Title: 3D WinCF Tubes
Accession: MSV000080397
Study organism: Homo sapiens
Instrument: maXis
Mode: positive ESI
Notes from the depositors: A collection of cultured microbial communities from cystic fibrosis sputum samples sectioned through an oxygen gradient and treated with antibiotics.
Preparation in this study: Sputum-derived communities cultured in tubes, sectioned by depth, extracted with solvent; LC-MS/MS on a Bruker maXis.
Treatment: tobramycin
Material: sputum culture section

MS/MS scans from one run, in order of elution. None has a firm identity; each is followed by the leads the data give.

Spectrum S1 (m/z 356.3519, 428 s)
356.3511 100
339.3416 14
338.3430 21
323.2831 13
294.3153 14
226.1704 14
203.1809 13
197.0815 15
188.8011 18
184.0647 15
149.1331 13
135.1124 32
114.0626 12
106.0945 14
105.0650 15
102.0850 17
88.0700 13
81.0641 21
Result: Best ion formula, uncertain: C22H46NO2+. Much of the strong signal is not assigned to this ion.

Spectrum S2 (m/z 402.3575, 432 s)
402.3538 14 [C23H48NO4+ precursor]
352.0982 5
284.2658 18
283.3021 5
283.2637 100 [C18H35O2+]
281.1390 6
211.1288 5
200.1380 5
192.1454 5
184.0728 8
163.0630 5
162.9462 5
155.0906 5
97.0951 6
86.0925 5
86.0556 4
83.0794 7
81.0749 5
Result: Best ion formula, uncertain: C23H48NO4+.

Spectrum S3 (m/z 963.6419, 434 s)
624.2938 5 [C24H52NO13P2+]
483.3309 12
482.3206 65
464.3181 5
440.1279 5
439.3359 6
352.1732 6 [C18H26NO6+]
343.3024 6
342.3077 22
341.3048 100
340.9437 5
328.1375 6
241.0319 5
198.0849 5
198.0513 6 [C5H13NO5P+]
171.1339 5
164.0114 7
120.0764 5
Result: Best ion formula, uncertain: C46H97N2O14P2+. A better scan would help confirm this.

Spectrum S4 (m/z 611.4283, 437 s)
466.8352 15
408.3166 11
397.1748 11
335.1163 12
321.2385 12
318.2156 29
317.2065 100 [C18H30NaO3+]
315.1573 10
313.3214 13
300.3033 10
281.1023 10 [C14H17O6+]
281.0590 13
184.0685 33
184.0433 17
155.0039 13
143.0973 11
137.0022 11
86.0908 12
Result: Best ion formula, uncertain: C36H60NaO6+. A better scan would help confirm this.

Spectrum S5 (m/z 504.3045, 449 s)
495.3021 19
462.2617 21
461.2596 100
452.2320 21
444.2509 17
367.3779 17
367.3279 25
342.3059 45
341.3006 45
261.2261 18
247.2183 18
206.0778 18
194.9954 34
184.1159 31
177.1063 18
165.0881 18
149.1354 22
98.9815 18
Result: A weak lead: LPE 18:0, C23H48NO7P, [M+Na]+.

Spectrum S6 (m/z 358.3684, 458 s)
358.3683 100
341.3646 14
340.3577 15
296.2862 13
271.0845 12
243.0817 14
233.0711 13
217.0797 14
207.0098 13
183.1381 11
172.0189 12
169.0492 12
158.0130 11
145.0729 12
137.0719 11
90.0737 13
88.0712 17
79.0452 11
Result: Best ion formula, uncertain: C22H48NO2+. Much of the strong signal is not assigned to this ion.

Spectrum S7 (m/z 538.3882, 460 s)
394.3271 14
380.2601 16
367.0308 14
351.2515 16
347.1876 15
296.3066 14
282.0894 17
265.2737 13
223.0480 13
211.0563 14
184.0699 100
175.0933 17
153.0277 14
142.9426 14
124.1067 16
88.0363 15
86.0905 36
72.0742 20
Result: Best ion formula, uncertain: C27H57NO7P+.

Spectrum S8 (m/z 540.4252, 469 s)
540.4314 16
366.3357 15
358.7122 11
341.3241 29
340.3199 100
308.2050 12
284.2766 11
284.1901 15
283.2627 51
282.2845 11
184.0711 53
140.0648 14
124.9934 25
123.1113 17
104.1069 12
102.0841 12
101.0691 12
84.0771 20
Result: Low-mass fragments fit 104.1069 C5H14NO+.

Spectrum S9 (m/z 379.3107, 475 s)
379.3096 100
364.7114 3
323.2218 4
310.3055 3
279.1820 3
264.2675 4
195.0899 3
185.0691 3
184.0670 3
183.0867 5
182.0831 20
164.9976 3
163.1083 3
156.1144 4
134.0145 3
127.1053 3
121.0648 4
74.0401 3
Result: Best ion formula, uncertain: C24H40N2Na+. A better scan would help confirm this.

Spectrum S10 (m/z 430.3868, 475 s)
353.3033 6 [C22H41O3+]
325.3302 7
314.2715 6
313.3053 9
312.2962 18
311.2934 100 [C20H39O2+]
204.1366 6
203.1012 7
185.0691 9
184.1052 6
184.0657 10
166.0974 8
159.0103 7
137.0554 7
124.9929 6
108.0506 8
99.0467 6
85.9448 7
Result: Best ion formula, uncertain: C25H52NO4+. A better scan would help confirm this.

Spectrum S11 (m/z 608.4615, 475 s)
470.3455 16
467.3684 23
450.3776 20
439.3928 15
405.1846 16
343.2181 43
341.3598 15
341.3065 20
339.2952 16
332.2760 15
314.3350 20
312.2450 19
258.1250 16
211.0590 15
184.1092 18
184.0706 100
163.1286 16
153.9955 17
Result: Best ion formula, uncertain: C32H67NO7P+.

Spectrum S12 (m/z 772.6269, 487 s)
754.6310 7
719.5895 7 [C41H84O7P+]
713.4082 7
675.6343 8
592.5678 25
576.5664 10 [C38H74NO2+]
574.5516 14 [C38H72NO2+]
441.3371 7
369.1822 7
329.1422 7
267.2654 7 [C18H35O+]
265.2718 16
264.2673 10 [C18H34N+]
253.9077 7
252.2728 12
202.0602 7
184.0709 100
82.0695 8
Result: A weak lead: PC O-36:2, C44H86NO7P, [M+H]+. A better scan would help confirm this.

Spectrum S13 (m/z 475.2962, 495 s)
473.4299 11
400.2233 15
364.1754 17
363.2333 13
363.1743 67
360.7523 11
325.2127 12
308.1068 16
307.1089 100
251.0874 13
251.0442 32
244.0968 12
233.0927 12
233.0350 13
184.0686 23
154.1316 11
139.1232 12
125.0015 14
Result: Best ion formula, uncertain: C28H44O4P+. A better scan would help confirm this.

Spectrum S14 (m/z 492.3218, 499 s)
477.3250 11
453.3059 11
420.2377 9
364.1720 13
363.1699 100 [C20H28O4P+]
327.2297 9
309.1791 10
308.1086 22
307.1056 85 [C16H20O4P+]
258.0388 10
252.0484 16
251.0461 22
198.0479 9
177.1033 10
157.0945 9
155.9083 9
147.1137 9
139.1275 9
Result: Best ion formula, uncertain: C28H47NO4P+. Another ion of the same compound would help confirm this.

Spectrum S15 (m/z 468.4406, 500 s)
468.4430 37 [C29H58NO3+ precursor]
412.3776 12 [C25H50NO3+]
384.3841 10 [C24H50NO2+]
370.3523 12
369.3549 49
368.3519 83 [C23H46NO2+]
328.3206 40 [C20H42NO2+]
317.1681 11
312.2956 34
311.2935 100 [C20H39O2+]
208.1783 10
203.1779 10 [C15H23+]
197.0311 12
184.0719 14
140.0647 19
119.0784 12
102.0903 24 [C5H12NO+]
97.0077 10
Result: Best ion formula, uncertain: C29H58NO3+.
